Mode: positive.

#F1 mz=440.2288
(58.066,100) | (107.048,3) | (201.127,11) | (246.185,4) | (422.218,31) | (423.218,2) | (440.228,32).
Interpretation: Tentatively CN(C)CC(c1ccc(OC2OC(C(=O)O)C(O)C(O)C2O)cc1)C1(O)CCCCC1 or a related isomer (C22H33NO8, [M+H]+). Likely class: Organooxygen compounds.
Structure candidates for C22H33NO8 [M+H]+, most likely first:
CN(C)CC(c1ccc(OC2OC(C(=O)O)C(O)C(O)C2O)cc1)C1(O)CCCCC1 0.68
none of these 0.32
Assigned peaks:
58.066 = C3H8N+
201.127 = C14H17O+
422.218 = C22H32NO7+ (H2O lost)
440.228 = C22H34NO8+ (precursor)

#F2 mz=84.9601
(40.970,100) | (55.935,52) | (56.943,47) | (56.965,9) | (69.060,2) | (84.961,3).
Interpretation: Reads as inorganic or metal-containing ion.

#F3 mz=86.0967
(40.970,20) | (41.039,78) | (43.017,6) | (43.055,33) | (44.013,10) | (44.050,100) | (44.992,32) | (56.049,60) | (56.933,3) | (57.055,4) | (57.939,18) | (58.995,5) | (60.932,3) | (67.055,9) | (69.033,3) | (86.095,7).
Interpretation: Best ion formula, uncertain: C5H12N+. The call may need more than this one scan.
Assigned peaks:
41.039 = C3H5+ (C2H7N lost)
43.055 = C3H7+ (C2H5N lost)
44.050 = C2H6N+ (C3H6 lost)
56.049 = C3H6N+ (C2H6 lost)
86.095 = C5H12N+ (precursor)

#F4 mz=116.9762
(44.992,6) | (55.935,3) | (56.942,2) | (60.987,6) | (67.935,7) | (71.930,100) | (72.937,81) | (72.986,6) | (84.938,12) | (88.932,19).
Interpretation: Reads as inorganic or metal-containing ion.

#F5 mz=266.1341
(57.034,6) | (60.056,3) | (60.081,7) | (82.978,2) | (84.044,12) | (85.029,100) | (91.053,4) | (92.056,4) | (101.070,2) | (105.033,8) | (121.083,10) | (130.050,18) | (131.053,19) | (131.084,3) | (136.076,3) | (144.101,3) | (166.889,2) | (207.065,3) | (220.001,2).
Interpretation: Low-mass fragments fit 85.029 C4H5O2+, 84.044 C4H6NO+, 57.034 C3H5O+. Often a marker: 85.029 (the acylcarnitine marker); isomers are possible. Formula: undetermined. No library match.

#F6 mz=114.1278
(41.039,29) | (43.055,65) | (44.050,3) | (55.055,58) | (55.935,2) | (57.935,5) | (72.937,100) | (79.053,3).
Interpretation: Composition C7H16N+; not identified further.
Assigned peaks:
41.039 = C3H5+ (C4H11N lost)
43.055 = C3H7+ (C4H9N lost)
55.055 = C4H7+ (C3H9N lost)

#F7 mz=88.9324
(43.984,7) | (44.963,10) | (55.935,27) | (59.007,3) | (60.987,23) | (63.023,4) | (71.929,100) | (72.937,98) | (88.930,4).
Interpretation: Reads as inorganic or metal-containing ion.

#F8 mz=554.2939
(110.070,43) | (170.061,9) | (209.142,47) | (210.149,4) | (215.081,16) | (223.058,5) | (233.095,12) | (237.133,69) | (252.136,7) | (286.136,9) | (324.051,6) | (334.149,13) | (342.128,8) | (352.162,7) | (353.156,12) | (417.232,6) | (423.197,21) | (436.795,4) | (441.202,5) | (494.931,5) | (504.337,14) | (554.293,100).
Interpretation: Best ion formula, uncertain: C24H40N7O8+.
Assigned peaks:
110.070 = C5H8N3+
209.142 = C12H19NO2+•
210.149 = C12H20NO2+
215.081 = C12H11N2O2+
233.095 = C17H13O+
237.133 = C10H21O6+
286.136 = C7H20N5O7+
334.149 = C14H24NO8+
352.162 = C15H22N5O5+
353.156 = C14H21N6O5+
423.197 = C18H27N6O6+ (C6H13NO2 lost)
554.293 = C24H40N7O8+ (precursor)

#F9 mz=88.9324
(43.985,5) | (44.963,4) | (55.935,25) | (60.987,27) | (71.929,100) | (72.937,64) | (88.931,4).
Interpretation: Reads as inorganic or metal-containing ion.

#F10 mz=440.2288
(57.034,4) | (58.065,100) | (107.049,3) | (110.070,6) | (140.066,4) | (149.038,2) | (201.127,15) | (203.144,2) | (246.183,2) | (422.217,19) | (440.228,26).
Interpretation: Tentatively CN(C)CC(c1ccc(OC2OC(C(=O)O)C(O)C(O)C2O)cc1)C1(O)CCCCC1 or a related isomer (C22H33NO8, [M+H]+). Likely class: Organooxygen compounds.
Structure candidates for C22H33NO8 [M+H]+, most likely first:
CN(C)CC(c1ccc(OC2OC(C(=O)O)C(O)C(O)C2O)cc1)C1(O)CCCCC1 0.66
none of these 0.34
Assigned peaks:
58.065 = C3H8N+
201.127 = C14H17O+
422.217 = C22H32NO7+ (H2O lost)
440.228 = C22H34NO8+ (precursor)

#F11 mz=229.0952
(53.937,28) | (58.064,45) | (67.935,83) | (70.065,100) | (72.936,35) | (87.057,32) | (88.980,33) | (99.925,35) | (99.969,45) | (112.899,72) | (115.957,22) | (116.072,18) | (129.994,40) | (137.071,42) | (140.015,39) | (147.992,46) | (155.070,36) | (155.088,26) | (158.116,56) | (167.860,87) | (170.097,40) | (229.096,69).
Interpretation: Low-mass fragments fit 137.071 C7H9N2O+, 70.065 C4H8N+. Often a marker: 70.065 (proline immonium); isomers are possible. Formula: undetermined. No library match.

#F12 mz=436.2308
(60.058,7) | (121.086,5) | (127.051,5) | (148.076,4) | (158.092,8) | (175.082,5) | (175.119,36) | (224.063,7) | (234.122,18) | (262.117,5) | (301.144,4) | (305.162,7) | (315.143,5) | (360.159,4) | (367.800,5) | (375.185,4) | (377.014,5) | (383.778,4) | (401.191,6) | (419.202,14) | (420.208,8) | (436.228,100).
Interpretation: Best ion formula, uncertain: C19H30N7O5+.
Structure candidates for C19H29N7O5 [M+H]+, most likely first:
Phe-Asn-Arg, NC(=O)CC(NC(=O)C(N)Cc1ccccc1)C(=O)NC(CCCN=C(N)N)C(=O)O 0.10
N=C(N)NCCCC(NC(=O)CNC(=O)CNC(=O)C(N)Cc1ccccc1)C(=O)O (in silico) 0.05
N=C(N)NCCCC(NC(=O)C(Cc1ccccc1)NC(=O)CNC(=O)CN)C(=O)O (in silico) 0.03
none of these 0.82
Assigned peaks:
121.086 = C5H13O3+
127.051 = C5H7N2O2+
148.076 = C9H10NO+
158.092 = C6H12N3O2+
175.082 = C5H11N4O3+
175.119 = C6H15N4O2+
262.117 = C11H14N6O2+•
315.143 = C14H17N7O2+•
401.191 = C19H25N6O4+ (H2O + NH3 lost)
419.202 = C19H27N6O5+ (NH3 lost)
436.228 = C19H30N7O5+ (precursor)

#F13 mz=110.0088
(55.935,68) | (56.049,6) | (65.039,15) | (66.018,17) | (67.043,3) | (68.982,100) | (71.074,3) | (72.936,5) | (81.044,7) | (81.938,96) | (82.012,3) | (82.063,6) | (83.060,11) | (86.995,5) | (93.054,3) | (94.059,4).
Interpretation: Reads as inorganic or metal-containing ion.

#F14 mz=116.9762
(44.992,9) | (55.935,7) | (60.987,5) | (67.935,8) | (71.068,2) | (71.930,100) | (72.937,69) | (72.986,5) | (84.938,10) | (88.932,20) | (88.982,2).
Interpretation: Reads as inorganic or metal-containing ion.

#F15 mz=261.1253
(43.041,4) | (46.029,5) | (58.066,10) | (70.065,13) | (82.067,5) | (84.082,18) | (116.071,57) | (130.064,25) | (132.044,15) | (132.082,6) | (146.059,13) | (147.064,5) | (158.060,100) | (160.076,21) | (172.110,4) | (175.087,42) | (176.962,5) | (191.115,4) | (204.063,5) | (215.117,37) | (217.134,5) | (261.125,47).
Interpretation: Likely formula C14H16N2O3 ([M+H]+, ion C14H17N2O3+). Likely class: Carboxylic acids and derivatives.
Structure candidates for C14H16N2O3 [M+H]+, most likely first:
CC1(C)NC(C(=O)O)CC12C(O)=Nc1ccccc12 (in silico) 0.13
CCC1NC(C(=O)O)CC12C(=O)Nc1ccccc12 (in silico) 0.05
none of these 0.82
Assigned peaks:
46.029 = CH4NO+
58.066 = C3H8N+
70.065 = C4H8N+ (C10H9NO3 lost)
116.071 = C5H10NO2+ (C9H7NO lost)
130.064 = C9H8N+ (C5H9NO3 lost)
132.044 = C8H6NO+ (C6H11NO2 lost)
146.059 = C9H8NO+ (C5H9NO2 lost)
158.060 = C10H8NO+ (C4H9NO2 lost)
160.076 = C10H10NO+ (C4H7NO2 lost)
175.087 = C10H11N2O+ (C4H6O2 lost)
217.134 = C13H17N2O+ (CO2 lost)
261.125 = C14H17N2O3+ (precursor)

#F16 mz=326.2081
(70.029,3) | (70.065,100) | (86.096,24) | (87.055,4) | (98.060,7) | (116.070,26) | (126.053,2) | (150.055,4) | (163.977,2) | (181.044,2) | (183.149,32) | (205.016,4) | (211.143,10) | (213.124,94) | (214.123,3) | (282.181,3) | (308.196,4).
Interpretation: Tentatively Ile-Pro-Pro, CCC(C)C(N)C(=O)N1CCCC1C(=O)N1CCCC1C(=O)O or a related isomer (C16H27N3O4, [M+H]+). Likely class: Polypeptides.
Structure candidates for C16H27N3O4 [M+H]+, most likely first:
Ile-Pro-Pro, CCC(C)C(N)C(=O)N1CCCC1C(=O)N1CCCC1C(=O)O 0.55
Leu-Pro-Pro, CC(C)CC(N)C(=O)N1CCCC1C(=O)N1CCCC1C(=O)O 0.13
none of these 0.32
Assigned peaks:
70.065 = C4H8N+
86.096 = C5H12N+
98.060 = C5H8NO+
116.070 = C5H10NO2+
183.149 = C10H19N2O+ (C6H9NO3 lost)
211.143 = C11H19N2O2+ (C5H9NO2 lost)
213.124 = C10H17N2O3+ (C6H11NO lost)
308.196 = C16H26N3O3+ (H2O lost)

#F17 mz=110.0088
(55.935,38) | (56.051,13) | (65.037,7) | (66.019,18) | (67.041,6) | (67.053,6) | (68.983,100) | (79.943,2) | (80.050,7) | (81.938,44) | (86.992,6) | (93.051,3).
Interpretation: Reads as inorganic or metal-containing ion.

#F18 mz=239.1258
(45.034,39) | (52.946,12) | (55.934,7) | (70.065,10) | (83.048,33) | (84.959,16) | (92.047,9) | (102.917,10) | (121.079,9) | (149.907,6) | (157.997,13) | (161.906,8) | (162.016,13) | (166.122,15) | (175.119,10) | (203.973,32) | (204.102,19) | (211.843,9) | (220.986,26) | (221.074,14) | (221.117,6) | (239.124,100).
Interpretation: Low-mass fragments fit 70.065 C4H8N+. Often a marker: 70.065 (proline immonium); isomers are possible. Formula: undetermined. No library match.

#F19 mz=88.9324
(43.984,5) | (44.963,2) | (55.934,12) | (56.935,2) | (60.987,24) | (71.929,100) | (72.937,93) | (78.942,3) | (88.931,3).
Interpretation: Reads as inorganic or metal-containing ion.

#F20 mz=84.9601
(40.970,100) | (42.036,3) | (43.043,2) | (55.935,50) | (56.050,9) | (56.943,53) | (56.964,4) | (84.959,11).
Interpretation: Reads as inorganic or metal-containing ion.

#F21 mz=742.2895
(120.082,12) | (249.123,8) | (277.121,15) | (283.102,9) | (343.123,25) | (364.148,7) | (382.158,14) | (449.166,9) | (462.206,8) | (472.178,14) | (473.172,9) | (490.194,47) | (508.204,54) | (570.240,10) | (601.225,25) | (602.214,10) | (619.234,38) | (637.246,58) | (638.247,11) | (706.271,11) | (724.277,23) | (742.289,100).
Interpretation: Best ion formula, uncertain: C30H44N7O15+.
Assigned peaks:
249.123 = C13H17N2O3+
277.121 = C17H15N3O+•
283.102 = C10H19O9+
473.172 = C15H29N4O13+
508.204 = C22H30N5O9+
637.246 = C27H37N6O12+ (C3H7NO3 lost)
724.277 = C30H42N7O14+ (H2O lost)
742.289 = C30H44N7O15+ (precursor)

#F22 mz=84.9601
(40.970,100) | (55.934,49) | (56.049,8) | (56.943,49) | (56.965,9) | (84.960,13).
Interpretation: Reads as inorganic or metal-containing ion.

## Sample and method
Organism: Homo sapiens
Instrument: 6545 Q-TOF LC/MS
Sample: dose: 20 uL injection
Study: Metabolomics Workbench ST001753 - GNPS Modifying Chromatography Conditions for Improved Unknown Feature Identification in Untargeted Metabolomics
